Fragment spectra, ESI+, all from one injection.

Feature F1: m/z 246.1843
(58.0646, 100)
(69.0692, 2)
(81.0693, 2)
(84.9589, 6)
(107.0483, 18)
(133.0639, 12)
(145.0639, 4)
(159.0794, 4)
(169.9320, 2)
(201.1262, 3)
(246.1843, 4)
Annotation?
[M+H-H2O]+ of C16H25NO2, probably Desvenlafaxine, CN(C)CC(c1ccc(O)cc1)C1(O)CCCCC1. Class: Organooxygen compounds. Confidence 0.79. tR 9.1 min.
Fragment ions: m/z 58.0646 C3H8N+ dimethyliminium; m/z 107.0483 C7H7O+; m/z 133.0639 C9H9O+; m/z 145.0639 C10H9O+; m/z 246.1843 C16H24NO+ precursor
Chance of each structure: Desvenlafaxine, CN(C)CC(c1ccc(O)cc1)C1(O)CCCCC1 as [M+H-H2O]+ (0.79); 4-[1-(cyclohexen-1-yl)-2-(dimethylamino)ethyl]phenol, CN(C)CC(C1=CCCCC1)c1ccc(O)cc1 as [M+H]+ (0.07); not listed (0.14)

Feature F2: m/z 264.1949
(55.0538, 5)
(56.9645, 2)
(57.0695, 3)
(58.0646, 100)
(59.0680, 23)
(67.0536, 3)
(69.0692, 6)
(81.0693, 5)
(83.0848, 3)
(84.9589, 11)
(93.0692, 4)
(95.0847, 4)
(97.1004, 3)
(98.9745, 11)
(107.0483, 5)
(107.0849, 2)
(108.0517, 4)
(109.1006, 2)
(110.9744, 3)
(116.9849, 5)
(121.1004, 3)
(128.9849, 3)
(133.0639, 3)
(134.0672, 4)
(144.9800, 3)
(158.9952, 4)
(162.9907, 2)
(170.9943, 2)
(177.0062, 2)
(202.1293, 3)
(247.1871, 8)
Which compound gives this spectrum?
C16H26NO2+; most likely C16H25NO2 as [M+H]+. No structure assigned. Confidence 0.80. tR 9.1 min.
Fragment ions: m/z 55.0538 C4H7+; m/z 58.0646 C3H8N+; m/z 69.0692 C5H9+; m/z 81.0693 C6H9+; m/z 95.0847 C7H11+; m/z 107.0483 C7H7O+
Chance of each structure for C16H25NO2 [M+H]+: Desvenlafaxine, CN(C)CC(c1ccc(O)cc1)C1(O)CCCCC1 (0.28); CC1CCC(CN(C)C)C(O)(c2cccc(O)c2)C1 (0.04); CC1CCCC(CN(C)C)C1(O)c1cccc(O)c1 (0.04); CN(C)CC1(C)CCCCC1(O)c1cccc(O)c1 (0.03); CC1CCCC(CN(C)C)C1(O)c1ccccc1O (0.03); not listed (0.58)

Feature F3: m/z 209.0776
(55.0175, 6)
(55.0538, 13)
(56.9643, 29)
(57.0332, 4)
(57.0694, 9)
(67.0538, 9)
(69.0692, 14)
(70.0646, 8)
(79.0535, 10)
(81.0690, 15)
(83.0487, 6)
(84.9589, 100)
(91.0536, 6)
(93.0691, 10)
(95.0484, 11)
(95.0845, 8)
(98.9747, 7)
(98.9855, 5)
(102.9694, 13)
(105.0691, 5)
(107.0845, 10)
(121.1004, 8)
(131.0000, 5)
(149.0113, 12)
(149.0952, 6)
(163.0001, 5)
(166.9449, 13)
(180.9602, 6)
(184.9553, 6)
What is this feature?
Small ions: 107.0845 C8H11+, 95.0845 C7H11+, 95.0484 C6H7O+, 93.0691 C7H9+, 83.0487 C5H7O+, 81.0690 C6H9+, 79.0535 C6H7+, 70.0646 C4H8N+, 69.0692 C5H9+, 67.0538 C5H7+, 57.0694 C4H9+, 55.0538 C4H7+, 55.0175 C3H3O+. No formula scored well. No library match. tR 9.1 min.

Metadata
Sample origin: Homo sapiens
MS platform: Orbitrap Fusion Lumos
Run details: group: suite 2 material A; method: C18 HSS T3, positive mode; extract: cold ethanol protein precipitation; material: plasma (NIST RM 8231 suite)
Title: RM 8231 Frozen Human Plasma Suite for Metabolomics (Fusion Lumos)
MassIVE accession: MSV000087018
